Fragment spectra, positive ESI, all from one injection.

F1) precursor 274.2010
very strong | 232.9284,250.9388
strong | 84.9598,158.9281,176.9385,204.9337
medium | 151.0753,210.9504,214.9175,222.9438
Ion formula probably C14H28NO4+. This ion alone may not settle the call. Some main peaks are unassigned, so the spectrum may be mixed. Retention time: 2.2 min.

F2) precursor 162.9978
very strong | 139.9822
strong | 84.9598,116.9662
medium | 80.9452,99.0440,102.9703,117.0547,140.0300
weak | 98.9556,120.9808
Likely inorganic or metal-containing ion. This scan alone may not settle the call. (p = 0.78). Retention time: 2.2 min.

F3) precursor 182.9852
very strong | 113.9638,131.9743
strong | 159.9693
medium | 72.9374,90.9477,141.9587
Likely inorganic or metal-containing ion. (p = 0.80). Retention time: 2.2 min.

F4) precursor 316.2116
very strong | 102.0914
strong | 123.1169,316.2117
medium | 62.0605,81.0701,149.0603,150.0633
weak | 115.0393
Ion C16H30NO5+, likely [M+H]+ of C16H29NO5; structure open. Likely class: Fatty Acyls. (p = 0.89). Retention time: 2.2 min.
Candidates for C16H29NO5 [M+H]+, with the chance of each: 11% COC(=O)CCC(=O)OCCN1C(C)(C)CC(O)CC1(C)C; 3% CC1(C)CC(OC(=O)CCCC(=O)O)CC(C)(C)N1CCO (in silico); 3% COC(=O)CCC(=O)OC1CC(C)(C)N(CCO)C(C)(C)C1 (in silico); 83% not listed
Assigned peaks: m/z 316.2117 C16H30NO5+ precursor; m/z 149.0603 C9H9O2+; m/z 123.1169 C9H15+; m/z 102.0914 C5H12NO+; m/z 81.0701 C6H9+; m/z 62.0605 C2H8NO+

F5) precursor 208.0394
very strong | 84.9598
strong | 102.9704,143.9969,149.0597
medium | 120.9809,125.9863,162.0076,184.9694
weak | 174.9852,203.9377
Probably not a sample metabolite as such: calcium adduct ion, CaC7H10N3O2+. This scan alone may not settle the call. (p = 0.79). Retention time: 2.2 min.

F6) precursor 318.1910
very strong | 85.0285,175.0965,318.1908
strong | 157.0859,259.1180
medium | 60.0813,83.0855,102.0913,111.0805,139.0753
A weak lead: CAR 8:1;O2, C15H27NO6, [M+H]+. (p = 0.68). Retention time: 2.3 min.
Assigned peaks: m/z 318.1908 C15H28NO6+ precursor; m/z 259.1180 C12H19O6+; m/z 175.0965 C8H15O4+; m/z 157.0859 C8H13O3+; m/z 139.0753 C8H11O2+; m/z 111.0805 C7H11O+; m/z 102.0913 C5H12NO+; m/z 85.0285 C4H5O2+; m/z 83.0855 C6H11+; m/z 60.0813 C3H10N+

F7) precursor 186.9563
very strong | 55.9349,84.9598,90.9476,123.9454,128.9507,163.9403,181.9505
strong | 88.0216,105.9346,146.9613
Likely inorganic or metal-containing ion. (p = 0.80). Retention time: 2.3 min.

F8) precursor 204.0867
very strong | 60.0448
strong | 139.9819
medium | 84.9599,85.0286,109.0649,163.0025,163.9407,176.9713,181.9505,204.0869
Ion formula probably C8H14NO5+. This spectrum alone may not be enough to confirm it. (p = 0.82). Retention time: 2.3 min.
Candidates, with the chance of each: 7% N-Acetyl-glucopyranosylamine, CC(=O)NC1OC(CO)C(O)C(O)C1O as [M+H-H2O]+; 4% CC(=O)NC1=CC(O)C(O)C(CO)O1 as [M+H]+; 89% not listed
Assigned peaks: m/z 204.0869 C8H14NO5+ precursor; m/z 109.0649 C7H9O+; m/z 85.0286 C4H5O2+; m/z 60.0448 C2H6NO+

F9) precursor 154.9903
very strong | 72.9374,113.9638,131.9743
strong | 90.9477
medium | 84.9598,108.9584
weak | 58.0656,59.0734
Likely inorganic or metal-containing ion. (p = 0.80). Retention time: 2.3 min.

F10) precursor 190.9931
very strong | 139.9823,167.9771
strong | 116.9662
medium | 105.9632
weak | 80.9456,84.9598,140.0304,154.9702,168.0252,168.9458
Likely inorganic or metal-containing ion. (p = 0.80). Retention time: 2.3 min.

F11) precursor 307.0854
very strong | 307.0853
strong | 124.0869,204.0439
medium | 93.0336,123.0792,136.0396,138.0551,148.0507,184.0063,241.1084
[M+H]+ of C13H14N4O3S, probably Cc1cc(C)nc(NS(=O)(=O)c2ccc(NC=O)cc2)n1. Likely class: Benzene and substituted derivatives. (p = 0.73). Retention time: 2.3 min.
Candidates for C13H14N4O3S [M+H]+, with the chance of each: 73% Cc1cc(C)nc(NS(=O)(=O)c2ccc(NC=O)cc2)n1; 27% not listed
Assigned peaks: m/z 307.0853 C13H15N4O3S+ precursor; m/z 241.1084 C13H13N4O+; m/z 204.0439 C6H10N3O3S+; m/z 184.0063 C7H6NO3S+ (*S(=O)(=O)c1ccc(NC=O)cc1); m/z 148.0507 C7H6N3O+; m/z 138.0551 C7H8NO2+; m/z 136.0396 C7H6NO2+; m/z 124.0869 C6H10N3+ (*Nc1nc(C)cc(C)n1); m/z 123.0792 C6H9N3+•; m/z 93.0336 C6H5O+

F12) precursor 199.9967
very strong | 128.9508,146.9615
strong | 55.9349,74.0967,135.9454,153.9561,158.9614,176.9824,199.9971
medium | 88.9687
Likely inorganic or metal-containing ion. (p = 0.80). Retention time: 2.3 min.

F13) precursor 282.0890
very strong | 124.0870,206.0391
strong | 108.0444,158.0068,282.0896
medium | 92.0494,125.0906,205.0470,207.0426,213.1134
By mass alone: 124.0870 C6H10N3+, 108.0444 C6H6NO+, 92.0494 C6H6N+. No formula scored well. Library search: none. Retention time: 2.3 min.

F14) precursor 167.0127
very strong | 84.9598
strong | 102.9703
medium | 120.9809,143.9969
Likely inorganic or metal-containing ion. (p = 0.80). Retention time: 2.4 min.

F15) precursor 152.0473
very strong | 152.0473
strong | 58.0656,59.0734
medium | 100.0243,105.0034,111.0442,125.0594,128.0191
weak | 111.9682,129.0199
By mass alone: 111.0442 C6H7O2+, 58.0656 C3H8N+. No formula scored well. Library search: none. Retention time: 2.4 min.

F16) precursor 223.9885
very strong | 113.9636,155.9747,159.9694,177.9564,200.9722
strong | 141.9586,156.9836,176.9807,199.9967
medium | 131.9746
Likely inorganic or metal-containing ion. (p = 0.80). Retention time: 2.4 min.

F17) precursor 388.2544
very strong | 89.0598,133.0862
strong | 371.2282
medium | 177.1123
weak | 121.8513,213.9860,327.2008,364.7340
[M+NH4]+ of C16H34O9, probably Octaethylene glycol, OCCOCCOCCOCCOCCOCCOCCOCCO. Likely class: Organooxygen compounds. (p = 0.73). Retention time: 2.5 min.
Candidates for C16H34O9 [M+NH4]+, with the chance of each: 73% Octaethylene glycol, OCCOCCOCCOCCOCCOCCOCCOCCO; 27% not listed
Assigned peaks: m/z 371.2282 C16H35O9+; m/z 177.1123 C8H17O4+ (*CCOCCOCCOCCO); m/z 133.0862 C6H13O3+ (*CCOCCOCCO); m/z 89.0598 C4H9O2+ (*CCOCCO)

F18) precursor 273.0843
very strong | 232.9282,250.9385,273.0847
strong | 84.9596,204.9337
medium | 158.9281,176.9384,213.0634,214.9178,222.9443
Composition C12H14N2NaO4+; not identified further. This ion alone may not settle the call. Some main peaks are unassigned, so the spectrum may be mixed. Retention time: 2.5 min.

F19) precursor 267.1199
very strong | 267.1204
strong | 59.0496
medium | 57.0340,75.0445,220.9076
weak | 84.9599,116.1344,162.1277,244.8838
By mass alone: 162.1277 C11H16N+, 75.0445 C3H7O2+, 59.0496 C3H7O+, 57.0340 C3H5O+. No formula scored well. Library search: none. Retention time: 2.5 min.

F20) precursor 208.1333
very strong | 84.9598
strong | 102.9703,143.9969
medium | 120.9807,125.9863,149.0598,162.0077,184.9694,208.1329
Ion formula probably C12H18NO2+. Some main peaks are unassigned, so the spectrum may be mixed. Retention time: 2.5 min.

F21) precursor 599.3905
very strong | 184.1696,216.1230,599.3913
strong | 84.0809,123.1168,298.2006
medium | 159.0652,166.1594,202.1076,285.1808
Ion formula probably C31H55N2O9+. (p = 0.67). Retention time: 2.5 min.
Assigned peaks: m/z 599.3913 C31H55N2O9+ precursor; m/z 298.2006 C16H28NO4+; m/z 285.1808 C14H25N2O4+; m/z 216.1230 C10H18NO4+; m/z 202.1076 C9H16NO4+; m/z 184.1696 C11H22NO+; m/z 166.1594 C11H20N+; m/z 159.0652 C7H11O4+; m/z 123.1168 C9H15+; m/z 84.0809 C5H10N+

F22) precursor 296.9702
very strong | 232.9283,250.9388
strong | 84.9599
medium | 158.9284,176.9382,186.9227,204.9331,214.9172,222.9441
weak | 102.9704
Likely inorganic or metal-containing ion. (p = 0.80). Retention time: 2.5 min.

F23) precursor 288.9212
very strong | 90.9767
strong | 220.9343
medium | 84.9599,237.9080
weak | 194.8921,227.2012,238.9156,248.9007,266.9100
Likely inorganic or metal-containing ion. (p = 0.80). Retention time: 2.5 min.

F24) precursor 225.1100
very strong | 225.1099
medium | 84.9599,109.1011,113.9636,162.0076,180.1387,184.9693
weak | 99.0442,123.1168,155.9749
By mass alone: 123.1168 C9H15+, 109.1011 C8H13+, 99.0442 C5H7O2+. No formula scored well. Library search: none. Retention time: 2.6 min.

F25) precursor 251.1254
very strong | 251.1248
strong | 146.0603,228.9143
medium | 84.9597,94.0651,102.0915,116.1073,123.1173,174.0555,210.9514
By mass alone: 123.1173 C9H15+, 116.1073 C6H14NO+, 102.0915 C5H12NO+, 94.0651 C6H8N+. No formula scored well. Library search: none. Retention time: 2.6 min.

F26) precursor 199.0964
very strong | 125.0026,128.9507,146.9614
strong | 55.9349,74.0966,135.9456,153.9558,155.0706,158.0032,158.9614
Ion formula probably C10H15O4+. This scan alone may not settle the call. Some main peaks are unassigned, so the spectrum may be mixed. Retention time: 2.6 min.

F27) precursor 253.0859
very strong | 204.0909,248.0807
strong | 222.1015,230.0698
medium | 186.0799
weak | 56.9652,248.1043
Probably not a sample metabolite as such: calcium adduct ion, CaC10H17N2O3+. (p = 0.69). Retention time: 2.6 min.

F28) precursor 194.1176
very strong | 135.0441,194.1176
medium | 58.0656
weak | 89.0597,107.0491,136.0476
[M]+ of C11H16NO2; best candidate, uncertain: (4-carboxyphenyl)methyl-trimethylazanium, C[N+](C)(C)Cc1ccc(C(=O)O)cc1. (p = 0.58). Retention time: 2.6 min.
Candidates for C11H16NO2 [M]+, with the chance of each: 58% (4-carboxyphenyl)methyl-trimethylazanium, C[N+](C)(C)Cc1ccc(C(=O)O)cc1; 6% (3-carboxyphenyl)methyl-trimethylazanium, C[N+](C)(C)Cc1cccc(C(=O)O)c1; 36% not listed
Assigned peaks: m/z 194.1176 C11H16NO2+ precursor; m/z 135.0441 C8H7O2+; m/z 107.0491 C7H7O+; m/z 58.0656 C3H8N+

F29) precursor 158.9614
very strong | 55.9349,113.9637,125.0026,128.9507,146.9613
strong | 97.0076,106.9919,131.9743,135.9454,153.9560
Likely inorganic or metal-containing ion. (p = 0.80). Retention time: 2.6 min.

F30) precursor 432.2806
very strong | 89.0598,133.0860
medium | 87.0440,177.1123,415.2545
[M+NH4]+ of C18H38O10, probably Nonaethylene glycol, OCCOCCOCCOCCOCCOCCOCCOCCOCCO. Likely class: Organooxygen compounds. (p = 0.71). Retention time: 2.6 min.
Candidates for C18H38O10 [M+NH4]+, with the chance of each: 71% Nonaethylene glycol, OCCOCCOCCOCCOCCOCCOCCOCCOCCO; 29% not listed
Assigned peaks: m/z 415.2545 C18H39O10+; m/z 177.1123 C8H17O4+ (*CCOCCOCCOCCO); m/z 133.0860 C6H13O3+ (*CCOCCOCCO); m/z 89.0598 C4H9O2+ (*CCOCCO); m/z 87.0440 C4H7O2+
